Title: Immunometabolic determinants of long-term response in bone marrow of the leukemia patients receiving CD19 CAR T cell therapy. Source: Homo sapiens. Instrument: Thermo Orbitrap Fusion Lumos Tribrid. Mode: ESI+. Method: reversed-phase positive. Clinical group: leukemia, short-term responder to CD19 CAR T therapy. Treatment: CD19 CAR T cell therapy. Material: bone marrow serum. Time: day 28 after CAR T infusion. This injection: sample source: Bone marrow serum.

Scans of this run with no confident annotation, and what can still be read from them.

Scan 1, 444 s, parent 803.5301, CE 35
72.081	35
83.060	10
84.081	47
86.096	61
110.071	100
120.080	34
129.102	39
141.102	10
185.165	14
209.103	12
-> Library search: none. No formula scored well. Low-mass fragments fit 141.102 C7H13N2O+, 129.102 C6H13N2O+, 120.080 C8H10N+, 110.071 C5H8N3+, 86.096 C5H12N+, 84.081 C5H10N+, 83.060 C4H7N2+, 72.081 C4H10N+. The spectrum may be mixed.

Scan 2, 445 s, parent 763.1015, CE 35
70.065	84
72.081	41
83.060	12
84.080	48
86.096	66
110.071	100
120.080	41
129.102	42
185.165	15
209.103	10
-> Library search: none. No formula scored well. Low-mass fragments fit 129.102 C6H13N2O+, 120.080 C8H10N+, 110.071 C5H8N3+, 86.096 C5H12N+, 84.080 C5H10N+, 83.060 C4H7N2+, 72.081 C4H10N+, 70.065 C4H8N+. The spectrum may be mixed.

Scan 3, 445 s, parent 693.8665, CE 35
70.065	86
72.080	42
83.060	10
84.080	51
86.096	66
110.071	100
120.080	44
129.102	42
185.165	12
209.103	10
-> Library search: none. No formula scored well. Low-mass fragments fit 129.102 C6H13N2O+, 120.080 C8H10N+, 110.071 C5H8N3+, 86.096 C5H12N+, 84.080 C5H10N+, 83.060 C4H7N2+, 72.080 C4H10N+, 70.065 C4H8N+. The spectrum may be mixed.

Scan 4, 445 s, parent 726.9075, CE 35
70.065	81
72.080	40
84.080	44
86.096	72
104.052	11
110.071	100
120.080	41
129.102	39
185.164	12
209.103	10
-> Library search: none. No formula scored well. Low-mass fragments fit 129.102 C6H13N2O+, 120.080 C8H10N+, 110.071 C5H8N3+, 86.096 C5H12N+, 84.080 C5H10N+, 72.080 C4H10N+, 70.065 C4H8N+. The spectrum may be mixed.

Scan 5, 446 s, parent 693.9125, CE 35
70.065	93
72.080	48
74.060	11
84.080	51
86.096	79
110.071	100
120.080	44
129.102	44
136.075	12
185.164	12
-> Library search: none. No formula scored well. Low-mass fragments fit 136.075 C8H10NO+, 129.102 C6H13N2O+, 120.080 C8H10N+, 110.071 C5H8N3+, 86.096 C5H12N+, 84.080 C5H10N+, 74.060 C3H8NO+, 72.080 C4H10N+, 70.065 C4H8N+. The spectrum may be mixed.

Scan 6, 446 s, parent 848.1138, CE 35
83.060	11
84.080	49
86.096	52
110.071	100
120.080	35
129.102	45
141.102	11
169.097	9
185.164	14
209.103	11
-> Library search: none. No formula scored well. Low-mass fragments fit 169.097 C8H13N2O2+, 141.102 C7H13N2O+, 129.102 C6H13N2O+, 120.080 C8H10N+, 110.071 C5H8N3+, 86.096 C5H12N+, 84.080 C5H10N+, 83.060 C4H7N2+. The spectrum may be mixed.

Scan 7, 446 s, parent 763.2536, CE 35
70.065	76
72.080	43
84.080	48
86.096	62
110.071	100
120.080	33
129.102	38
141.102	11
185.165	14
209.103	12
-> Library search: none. No formula scored well. Low-mass fragments fit 141.102 C7H13N2O+, 129.102 C6H13N2O+, 120.080 C8H10N+, 110.071 C5H8N3+, 86.096 C5H12N+, 84.080 C5H10N+, 72.080 C4H10N+, 70.065 C4H8N+.

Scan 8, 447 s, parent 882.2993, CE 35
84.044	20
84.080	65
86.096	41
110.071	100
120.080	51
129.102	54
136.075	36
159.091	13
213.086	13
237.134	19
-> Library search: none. No formula scored well. Low-mass fragments fit 159.091 C10H11N2+, 136.075 C8H10NO+, 129.102 C6H13N2O+, 120.080 C8H10N+, 110.071 C5H8N3+, 86.096 C5H12N+, 84.080 C5H10N+, 84.044 C4H6NO+. The spectrum may be mixed.

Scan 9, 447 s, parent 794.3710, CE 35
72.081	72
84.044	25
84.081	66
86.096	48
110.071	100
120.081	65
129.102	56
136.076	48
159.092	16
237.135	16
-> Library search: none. No formula scored well. Low-mass fragments fit 159.092 C10H11N2+, 136.076 C8H10NO+, 129.102 C6H13N2O+, 120.081 C8H10N+, 110.071 C5H8N3+, 86.096 C5H12N+, 84.081 C5H10N+, 84.044 C4H6NO+, 72.081 C4H10N+. The spectrum may be mixed.

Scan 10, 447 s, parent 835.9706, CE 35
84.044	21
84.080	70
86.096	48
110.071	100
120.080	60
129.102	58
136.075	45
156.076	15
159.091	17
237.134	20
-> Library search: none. No formula scored well. Low-mass fragments fit 159.091 C10H11N2+, 156.076 C6H10N3O2+, 136.075 C8H10NO+, 129.102 C6H13N2O+, 120.080 C8H10N+, 110.071 C5H8N3+, 86.096 C5H12N+, 84.080 C5H10N+, 84.044 C4H6NO+. The spectrum may be mixed.

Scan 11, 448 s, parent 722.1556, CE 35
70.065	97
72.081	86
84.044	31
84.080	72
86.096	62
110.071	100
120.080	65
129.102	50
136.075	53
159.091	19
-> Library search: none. Formula candidates: C25H33N5O18P+ (score 0.14, explains 100%). Low-mass fragments fit 159.091 C10H11N2+, 136.075 C8H10NO+, 129.102 C6H13N2O+, 120.080 C8H10N+, 110.071 C5H8N3+, 86.096 C5H12N+, 84.080 C5H10N+, 84.044 C4H6NO+, 72.081 C4H10N+, 70.065 C4H8N+. The spectrum may be mixed.

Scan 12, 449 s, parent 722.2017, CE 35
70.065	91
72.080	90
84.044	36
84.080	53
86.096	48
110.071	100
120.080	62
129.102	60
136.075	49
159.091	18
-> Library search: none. No formula scored well. Low-mass fragments fit 159.091 C10H11N2+, 136.075 C8H10NO+, 129.102 C6H13N2O+, 120.080 C8H10N+, 110.071 C5H8N3+, 86.096 C5H12N+, 84.080 C5H10N+, 84.044 C4H6NO+, 72.080 C4H10N+, 70.065 C4H8N+. The spectrum may be mixed.

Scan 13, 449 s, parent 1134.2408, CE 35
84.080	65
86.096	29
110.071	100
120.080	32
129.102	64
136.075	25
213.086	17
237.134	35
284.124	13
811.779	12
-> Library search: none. No formula scored well. Low-mass fragments fit 136.075 C8H10NO+, 129.102 C6H13N2O+, 120.080 C8H10N+, 110.071 C5H8N3+, 86.096 C5H12N+, 84.080 C5H10N+. The spectrum may be mixed.

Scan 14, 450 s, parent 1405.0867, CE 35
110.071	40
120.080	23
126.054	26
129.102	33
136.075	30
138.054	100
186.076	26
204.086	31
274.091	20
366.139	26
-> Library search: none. No formula scored well. Low-mass fragments fit 138.054 C7H8NO2+, 136.075 C8H10NO+, 129.102 C6H13N2O+, 126.054 C6H8NO2+, 120.080 C8H10N+, 110.071 C5H8N3+.

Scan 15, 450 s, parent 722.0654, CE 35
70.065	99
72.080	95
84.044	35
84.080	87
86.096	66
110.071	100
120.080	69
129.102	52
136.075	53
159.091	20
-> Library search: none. No formula scored well. Low-mass fragments fit 159.091 C10H11N2+, 136.075 C8H10NO+, 129.102 C6H13N2O+, 120.080 C8H10N+, 110.071 C5H8N3+, 86.096 C5H12N+, 84.080 C5H10N+, 84.044 C4H6NO+, 72.080 C4H10N+, 70.065 C4H8N+.
